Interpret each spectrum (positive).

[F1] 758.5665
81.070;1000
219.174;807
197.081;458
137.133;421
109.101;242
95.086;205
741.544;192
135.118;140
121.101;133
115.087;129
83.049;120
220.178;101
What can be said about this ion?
Fragments with one fitting formula: 137.133 C10H17+, 121.101 C9H13+, 109.101 C8H13+, 95.086 C7H11+, 81.070 C6H9+. Formula candidates: C42H81NO8P+, score 0.40. It comes off at 23.6 min.

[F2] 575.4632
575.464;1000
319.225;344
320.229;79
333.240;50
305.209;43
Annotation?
Ion formula probably C34H64NaO5+. (p = 0.83). It comes off at 22.3 min.
Fragment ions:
  m/z 305.209 C17H30NaO3+
  m/z 319.225 C18H32NaO3+
  m/z 333.240 C19H34NaO3+
  m/z 575.464 precursor

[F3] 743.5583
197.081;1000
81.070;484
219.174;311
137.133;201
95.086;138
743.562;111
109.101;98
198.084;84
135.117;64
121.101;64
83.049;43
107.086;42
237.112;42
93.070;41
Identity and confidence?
Fragments with one fitting formula: 137.133 C10H17+, 135.117 C10H15+, 121.101 C9H13+, 109.101 C8H13+, 95.086 C7H11+, 81.070 C6H9+. It comes off at 22.2 min.

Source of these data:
Organism: Pseudoalteromonas
Acquired on: impact II
Material: bacterial culture from coral isolate
Extract: fresh (wet) material
Accession: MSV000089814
